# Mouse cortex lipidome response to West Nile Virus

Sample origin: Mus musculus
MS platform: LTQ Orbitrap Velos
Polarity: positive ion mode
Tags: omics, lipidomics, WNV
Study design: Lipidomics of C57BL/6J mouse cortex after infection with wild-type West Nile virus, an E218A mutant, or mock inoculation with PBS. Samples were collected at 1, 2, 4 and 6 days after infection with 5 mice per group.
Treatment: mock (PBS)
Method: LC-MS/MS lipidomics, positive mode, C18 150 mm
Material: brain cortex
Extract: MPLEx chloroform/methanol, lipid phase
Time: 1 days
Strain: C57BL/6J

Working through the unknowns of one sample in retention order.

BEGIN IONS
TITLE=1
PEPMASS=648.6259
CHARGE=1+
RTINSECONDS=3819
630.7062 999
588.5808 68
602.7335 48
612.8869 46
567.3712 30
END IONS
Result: The ion is C42H82NO3+. This scan alone may not settle the call. Some main peaks are unassigned, so the spectrum may be mixed.

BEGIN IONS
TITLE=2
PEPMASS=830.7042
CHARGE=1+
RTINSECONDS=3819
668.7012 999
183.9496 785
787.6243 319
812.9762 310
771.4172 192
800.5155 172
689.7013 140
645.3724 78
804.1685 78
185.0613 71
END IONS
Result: Ion formula probably C48H96NO9+. This scan alone may not settle the call.

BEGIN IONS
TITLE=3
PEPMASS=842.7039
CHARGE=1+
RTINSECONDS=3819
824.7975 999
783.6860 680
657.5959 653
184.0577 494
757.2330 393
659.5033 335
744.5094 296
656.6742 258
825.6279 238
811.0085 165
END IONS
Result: Ion formula probably C49H96NO9+. Another ion of the same compound would help confirm this.

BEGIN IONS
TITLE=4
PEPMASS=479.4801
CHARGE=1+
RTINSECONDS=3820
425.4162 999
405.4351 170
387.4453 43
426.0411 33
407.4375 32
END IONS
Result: Ion formula probably C32H63O2+. This scan alone may not settle the call. Some main peaks are unassigned, so the spectrum may be mixed.

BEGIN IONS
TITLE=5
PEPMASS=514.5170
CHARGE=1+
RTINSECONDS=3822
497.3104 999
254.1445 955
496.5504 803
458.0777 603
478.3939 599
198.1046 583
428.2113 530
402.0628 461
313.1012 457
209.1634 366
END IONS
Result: Ion formula probably C32H68NO3+. This scan alone may not settle the call.

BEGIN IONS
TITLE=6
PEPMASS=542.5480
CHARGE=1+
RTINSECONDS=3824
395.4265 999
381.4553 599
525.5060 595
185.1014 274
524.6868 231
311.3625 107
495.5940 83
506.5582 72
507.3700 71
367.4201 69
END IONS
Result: Ion formula probably C34H72NO3+. This scan alone may not settle the call.

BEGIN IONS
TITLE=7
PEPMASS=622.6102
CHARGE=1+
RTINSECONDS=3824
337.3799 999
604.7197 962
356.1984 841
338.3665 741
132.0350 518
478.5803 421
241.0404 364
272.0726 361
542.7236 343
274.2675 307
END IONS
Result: Ion formula probably C40H80NO3+. This scan alone may not settle the call.

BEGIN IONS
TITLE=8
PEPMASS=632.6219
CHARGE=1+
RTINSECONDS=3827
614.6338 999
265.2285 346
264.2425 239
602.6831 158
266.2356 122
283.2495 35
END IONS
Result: Ion formula probably C42H80NO2+. What was isolated is the M+2 isotope of that ion.

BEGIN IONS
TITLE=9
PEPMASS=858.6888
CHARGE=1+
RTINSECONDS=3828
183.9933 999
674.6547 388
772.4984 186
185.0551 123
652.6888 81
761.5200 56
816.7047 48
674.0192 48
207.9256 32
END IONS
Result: Tentatively the lipid PC 41:1 (C49H96NO8P, [M+H]+). This scan alone may not settle the call. Confidence 0.67.

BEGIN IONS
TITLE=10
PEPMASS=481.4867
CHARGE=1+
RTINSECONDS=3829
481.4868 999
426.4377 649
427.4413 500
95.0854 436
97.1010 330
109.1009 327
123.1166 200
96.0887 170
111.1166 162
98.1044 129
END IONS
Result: Small ions: 123.1166 C9H15+, 111.1166 C8H15+, 109.1009 C8H13+, 97.1010 C7H13+, 95.0854 C7H11+.

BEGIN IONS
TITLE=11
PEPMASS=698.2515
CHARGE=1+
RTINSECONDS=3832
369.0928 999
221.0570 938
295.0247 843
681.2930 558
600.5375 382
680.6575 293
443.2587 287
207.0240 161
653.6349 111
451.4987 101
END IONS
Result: Likely siloxane background ion. This scan alone may not settle the call. Confidence 0.93.

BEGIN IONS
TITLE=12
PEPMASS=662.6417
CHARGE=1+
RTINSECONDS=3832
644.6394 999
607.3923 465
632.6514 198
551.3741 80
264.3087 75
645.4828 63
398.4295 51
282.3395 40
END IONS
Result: Ion formula probably C43H84NO3+.

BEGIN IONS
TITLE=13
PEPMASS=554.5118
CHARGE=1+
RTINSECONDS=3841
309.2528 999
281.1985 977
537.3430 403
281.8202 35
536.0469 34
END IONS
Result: Ion formula probably C34H68NO4+. Some main peaks are unassigned, so the spectrum may be mixed.

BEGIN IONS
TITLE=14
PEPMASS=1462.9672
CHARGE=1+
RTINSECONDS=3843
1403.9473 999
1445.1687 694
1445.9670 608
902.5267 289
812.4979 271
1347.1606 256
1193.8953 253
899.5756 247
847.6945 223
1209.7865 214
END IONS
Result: Ion formula probably C81H142NO17P2+. Some main peaks are unassigned, so the spectrum may be mixed.

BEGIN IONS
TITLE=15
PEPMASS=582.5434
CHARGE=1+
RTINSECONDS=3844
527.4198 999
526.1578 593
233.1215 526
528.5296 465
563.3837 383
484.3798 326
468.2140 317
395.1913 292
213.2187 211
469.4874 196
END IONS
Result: Ion formula probably C36H72NO4+. This scan alone may not settle the call.

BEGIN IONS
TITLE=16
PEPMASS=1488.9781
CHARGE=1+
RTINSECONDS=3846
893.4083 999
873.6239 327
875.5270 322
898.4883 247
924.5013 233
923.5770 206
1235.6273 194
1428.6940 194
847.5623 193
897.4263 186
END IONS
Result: Ion formula probably C83H144NO17P2+. This scan alone may not settle the call. Some main peaks are unassigned, so the spectrum may be mixed.

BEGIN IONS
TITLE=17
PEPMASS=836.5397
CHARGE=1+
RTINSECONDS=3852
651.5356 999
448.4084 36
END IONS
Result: Ion formula probably C46H79NO10P+. Likely class: Glycerophospholipids. Confidence 0.88.

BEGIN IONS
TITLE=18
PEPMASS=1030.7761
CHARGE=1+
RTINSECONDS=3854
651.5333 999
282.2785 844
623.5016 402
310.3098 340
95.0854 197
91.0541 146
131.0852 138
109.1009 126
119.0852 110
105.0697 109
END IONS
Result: Ion formula probably C61H109NO9P+. This scan alone may not settle the call. Confidence 0.70.
Chance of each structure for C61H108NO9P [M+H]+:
- CCC=CCC=CCC=CCCCCCCCCCC(=O)OCC(COP(=O)(O)OCCNC(=O)CCCCCCCCCCCCCCC)OC(=O)CCCCCCCCCC=CCC=CCC=CCC, p=6%
- CCC=CCC=CCC=CCC=CCC=CCC=CCCCCCCCCCCCCCCCCC(=O)OCC(COP(=O)(O)OCCNC(=O)CCCCCCCCCCCCCCC)OC(=O)CCC, p=3%
- CCC=CCC=CCC=CCCCCCCCCCC(=O)OC(COC(=O)CCCCCCC=CCC=CCC=CCCCCC)COP(=O)(O)OCCNC(=O)CCCCCCCCCCCCCCC, p=3%
- something else, p=88%
Fragment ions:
- 310.3098: C20H40NO+
- 282.2785: C18H36NO+
- 131.0852: C10H11+
- 119.0852: C9H11+
- 109.1009: C8H13+
- 105.0697: C8H9+
- 95.0854: C7H11+
- 91.0541: C7H7+

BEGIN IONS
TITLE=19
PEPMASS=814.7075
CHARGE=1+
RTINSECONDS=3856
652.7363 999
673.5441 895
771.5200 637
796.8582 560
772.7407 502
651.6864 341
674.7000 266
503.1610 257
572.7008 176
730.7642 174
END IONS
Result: Ion formula probably C48H96NO8+. This scan alone may not settle the call.

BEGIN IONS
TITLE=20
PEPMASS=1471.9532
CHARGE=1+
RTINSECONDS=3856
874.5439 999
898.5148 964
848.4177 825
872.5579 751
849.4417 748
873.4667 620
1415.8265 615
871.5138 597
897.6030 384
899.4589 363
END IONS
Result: Ion formula probably C83H141O17P2+. Another ion of the same compound would help confirm this. Some main peaks are unassigned, so the spectrum may be mixed.

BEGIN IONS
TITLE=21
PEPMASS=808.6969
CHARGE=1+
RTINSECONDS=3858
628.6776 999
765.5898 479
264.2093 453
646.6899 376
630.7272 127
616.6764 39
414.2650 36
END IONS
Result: Likely formula C49H95NO8 ([M+H-H2O]+, ion C49H94NO7+). This scan alone may not settle the call. Confidence 0.90.
Fragment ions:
- 628.6776: C44H86N+
- 264.2093: C17H28O2+•

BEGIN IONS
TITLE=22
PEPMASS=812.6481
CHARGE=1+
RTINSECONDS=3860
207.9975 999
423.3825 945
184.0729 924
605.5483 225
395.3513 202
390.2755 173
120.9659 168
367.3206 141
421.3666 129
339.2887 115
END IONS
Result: The ion is C47H91NO7P+. Confidence 0.97.
Fragment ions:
- 605.5483: C39H73O4+
- 423.3825: C27H51O3+
- 421.3666: C27H49O3+
- 395.3513: C25H47O3+
- 390.2755: C20H41NO4P+
- 367.3206: C23H43O3+
- 339.2887: C21H39O3+
- 184.0729: C5H15NO4P+

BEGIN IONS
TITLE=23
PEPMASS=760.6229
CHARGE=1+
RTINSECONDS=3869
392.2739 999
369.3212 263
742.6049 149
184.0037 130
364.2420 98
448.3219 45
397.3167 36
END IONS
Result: Ion formula probably C43H87NO7P+. This scan alone may not settle the call.

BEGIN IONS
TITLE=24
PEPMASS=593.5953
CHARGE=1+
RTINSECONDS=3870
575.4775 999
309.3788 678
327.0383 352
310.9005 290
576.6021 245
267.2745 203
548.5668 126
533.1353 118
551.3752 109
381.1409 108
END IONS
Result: The ion is C38H77N2O2+. This scan alone may not settle the call.

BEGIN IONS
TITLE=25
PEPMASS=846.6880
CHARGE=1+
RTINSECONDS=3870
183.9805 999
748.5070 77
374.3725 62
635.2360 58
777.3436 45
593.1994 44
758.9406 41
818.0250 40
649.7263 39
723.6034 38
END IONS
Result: Ion formula probably C48H97NO8P+. This scan alone may not settle the call.

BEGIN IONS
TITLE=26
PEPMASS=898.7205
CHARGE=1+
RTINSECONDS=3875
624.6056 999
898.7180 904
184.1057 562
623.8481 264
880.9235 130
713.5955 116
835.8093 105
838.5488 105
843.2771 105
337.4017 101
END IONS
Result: Ion formula probably C52H101NO8P+. This scan alone may not settle the call.

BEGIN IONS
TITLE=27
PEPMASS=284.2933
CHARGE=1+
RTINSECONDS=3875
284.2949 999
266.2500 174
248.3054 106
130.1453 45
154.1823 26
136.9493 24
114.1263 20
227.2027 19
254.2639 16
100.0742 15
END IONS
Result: Ion formula probably C18H38NO+.

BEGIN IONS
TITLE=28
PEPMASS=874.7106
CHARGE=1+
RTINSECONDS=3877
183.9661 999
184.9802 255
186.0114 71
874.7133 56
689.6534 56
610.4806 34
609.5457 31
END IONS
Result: Ion formula probably C50H99NO8P+. What was isolated is the M+2 isotope of that ion.

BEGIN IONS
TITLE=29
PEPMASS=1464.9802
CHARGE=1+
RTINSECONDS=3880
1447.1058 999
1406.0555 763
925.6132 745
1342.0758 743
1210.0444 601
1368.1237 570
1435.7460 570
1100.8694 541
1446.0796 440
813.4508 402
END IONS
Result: Ion formula probably C81H144NO17P2+. Some main peaks are unassigned, so the spectrum may be mixed.

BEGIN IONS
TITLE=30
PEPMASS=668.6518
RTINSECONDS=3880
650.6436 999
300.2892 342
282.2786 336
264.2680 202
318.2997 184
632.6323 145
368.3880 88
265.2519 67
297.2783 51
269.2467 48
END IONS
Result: Likely the lipid Cer 42:0;O3 (C42H85NO4, [M+H]+). Confidence 0.71.
Fragment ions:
- 650.6436: C42H84NO3+ loss of H2O
- 632.6323: C42H82NO2+ loss of 2 H2O
- 368.3880: C24H50NO+
- 318.2997: C18H40NO3+
- 300.2892: C18H38NO2+
- 297.2783: C19H37O2+
- 282.2786: C18H36NO+
- 269.2467: C17H33O2+
- 265.2519: C18H33O+
- 264.2680: C18H34N+

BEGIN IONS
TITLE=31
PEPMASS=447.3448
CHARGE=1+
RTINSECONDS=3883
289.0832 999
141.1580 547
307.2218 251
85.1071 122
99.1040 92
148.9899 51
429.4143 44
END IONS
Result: Ion formula probably C28H47O4+. Some main peaks are unassigned, so the spectrum may be mixed.

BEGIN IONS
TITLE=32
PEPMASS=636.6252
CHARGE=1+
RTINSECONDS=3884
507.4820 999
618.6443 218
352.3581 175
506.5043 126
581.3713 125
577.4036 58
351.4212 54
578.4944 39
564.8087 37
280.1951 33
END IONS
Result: Ion formula probably C41H82NO3+.

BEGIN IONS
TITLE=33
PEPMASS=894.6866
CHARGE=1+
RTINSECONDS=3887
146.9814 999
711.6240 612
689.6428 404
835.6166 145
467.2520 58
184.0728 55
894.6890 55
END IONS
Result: Tentatively the lipid PC 42:1 (C50H98NO8P, [M+Na]+). Another ion of the same compound would help confirm this. Confidence 0.69.
Fragment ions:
- 894.6890: precursor
- 835.6166: C47H89NaO8P+ loss of C3H9N
- 467.2520: C23H41NaO6P+
- 146.9814: C2H5NaO4P+

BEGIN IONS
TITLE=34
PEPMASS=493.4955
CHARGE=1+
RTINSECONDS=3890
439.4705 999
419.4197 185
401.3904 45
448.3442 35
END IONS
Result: Ion formula probably C33H65O2+. Another ion of the same compound would help confirm this.
